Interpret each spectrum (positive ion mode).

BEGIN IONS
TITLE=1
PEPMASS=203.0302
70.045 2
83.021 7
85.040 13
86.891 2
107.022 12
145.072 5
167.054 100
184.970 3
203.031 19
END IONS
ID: Neutral losses: HCl to 167.054. Low-mass fragments fit 85.040 C3H5N2O+. tR 176 s.

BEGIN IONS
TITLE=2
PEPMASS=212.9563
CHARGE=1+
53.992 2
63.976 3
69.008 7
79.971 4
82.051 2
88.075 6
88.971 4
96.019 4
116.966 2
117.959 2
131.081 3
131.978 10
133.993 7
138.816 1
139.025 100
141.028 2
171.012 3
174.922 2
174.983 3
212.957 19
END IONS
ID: Unknown. tR 190 s.

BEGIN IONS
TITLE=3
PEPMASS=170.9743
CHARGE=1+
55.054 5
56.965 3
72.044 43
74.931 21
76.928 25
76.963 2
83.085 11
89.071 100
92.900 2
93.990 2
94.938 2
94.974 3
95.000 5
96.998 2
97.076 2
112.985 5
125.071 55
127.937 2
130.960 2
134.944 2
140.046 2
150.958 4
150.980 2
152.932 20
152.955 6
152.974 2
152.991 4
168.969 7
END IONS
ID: Unknown. tR 132 s.

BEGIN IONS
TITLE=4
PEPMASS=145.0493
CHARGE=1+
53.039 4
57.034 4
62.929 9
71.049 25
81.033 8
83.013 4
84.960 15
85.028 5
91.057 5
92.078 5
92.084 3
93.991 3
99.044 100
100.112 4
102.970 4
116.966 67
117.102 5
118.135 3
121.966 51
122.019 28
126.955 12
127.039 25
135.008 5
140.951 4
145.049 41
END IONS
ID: Ion formula C6H9O4+; adduct and structure open. tR 32 s.

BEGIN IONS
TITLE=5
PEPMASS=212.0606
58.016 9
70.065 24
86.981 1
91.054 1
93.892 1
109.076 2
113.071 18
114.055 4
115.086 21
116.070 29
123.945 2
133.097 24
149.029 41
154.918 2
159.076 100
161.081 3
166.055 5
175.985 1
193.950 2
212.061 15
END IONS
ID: C6H13ClN3O3+; most likely C6H12ClN3O3 as [M+H]+. No structure assigned. Likely class: Carboxylic acids and derivatives. The selected precursor is its M+2 isotope peak. tR 135 s.

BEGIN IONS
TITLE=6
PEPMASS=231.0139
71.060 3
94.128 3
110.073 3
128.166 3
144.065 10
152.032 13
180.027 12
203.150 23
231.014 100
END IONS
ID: No confident match or formula. tR 219 s.

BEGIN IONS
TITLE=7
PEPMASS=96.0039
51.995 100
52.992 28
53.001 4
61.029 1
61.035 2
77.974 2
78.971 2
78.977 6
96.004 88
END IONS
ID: [M+H]+ of CH3ClN2O, probably chlorourea, NC(=O)NCl. The selected precursor is its M+1 isotope peak. tR 130 s.

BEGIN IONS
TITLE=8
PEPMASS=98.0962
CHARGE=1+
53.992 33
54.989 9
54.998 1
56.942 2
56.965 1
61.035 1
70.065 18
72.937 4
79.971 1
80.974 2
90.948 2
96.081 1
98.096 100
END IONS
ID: C6H12N+; most likely C6H11N as [M+H]+. No structure assigned. tR 133 s.

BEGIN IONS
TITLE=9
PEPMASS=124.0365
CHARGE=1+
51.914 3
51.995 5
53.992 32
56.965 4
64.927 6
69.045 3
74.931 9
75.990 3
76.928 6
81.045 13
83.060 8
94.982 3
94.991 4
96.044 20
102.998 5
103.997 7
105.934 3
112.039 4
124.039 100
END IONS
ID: Not annotated. tR 133 s.

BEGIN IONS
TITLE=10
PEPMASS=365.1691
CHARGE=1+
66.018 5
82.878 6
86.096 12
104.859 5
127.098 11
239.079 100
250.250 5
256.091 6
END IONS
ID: Low-mass fragments fit 127.098 C5H11N4+, 86.096 C5H12N+. tR 143 s.

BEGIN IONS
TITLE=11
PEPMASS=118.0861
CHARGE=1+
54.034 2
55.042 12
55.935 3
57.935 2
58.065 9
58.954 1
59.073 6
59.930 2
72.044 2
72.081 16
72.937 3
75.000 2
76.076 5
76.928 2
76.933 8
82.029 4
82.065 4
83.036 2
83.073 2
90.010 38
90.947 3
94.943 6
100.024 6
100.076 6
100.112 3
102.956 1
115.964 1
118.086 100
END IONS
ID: Ion formula C5H12NO2+; adduct and structure open. tR 201 s.

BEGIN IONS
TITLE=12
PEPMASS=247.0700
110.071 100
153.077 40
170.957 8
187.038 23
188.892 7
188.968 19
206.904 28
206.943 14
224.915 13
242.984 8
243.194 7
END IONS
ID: Low-mass fragments fit 153.077 C6H9N4O+, 110.071 C5H8N3+. tR 132 s.

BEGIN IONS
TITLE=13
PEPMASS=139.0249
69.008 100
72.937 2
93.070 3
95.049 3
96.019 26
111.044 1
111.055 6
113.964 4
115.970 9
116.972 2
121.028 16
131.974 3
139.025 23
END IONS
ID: Tentative composition C4H3N4O2+. May be an in-source fragment. tR 191 s.
Peak formulas, by exact mass: m/z 69.008 C2HN2O+; m/z 96.019 C3H2N3O+; m/z 139.025 precursor

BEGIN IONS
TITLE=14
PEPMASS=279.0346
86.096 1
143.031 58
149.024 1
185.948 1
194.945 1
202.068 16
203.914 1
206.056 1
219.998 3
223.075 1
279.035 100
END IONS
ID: Tentative formulas, best first: C6H13N2NaO7P+, score 0.25. tR 134 s.

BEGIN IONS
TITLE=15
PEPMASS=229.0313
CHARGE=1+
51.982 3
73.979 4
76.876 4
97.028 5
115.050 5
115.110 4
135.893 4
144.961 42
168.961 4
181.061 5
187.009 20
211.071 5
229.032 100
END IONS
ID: Low-mass fragments fit 97.028 C5H5O2+. tR 156 s.

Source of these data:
Sample origin: Homo sapiens
Method: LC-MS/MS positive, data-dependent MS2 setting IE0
Material: plasma
Title: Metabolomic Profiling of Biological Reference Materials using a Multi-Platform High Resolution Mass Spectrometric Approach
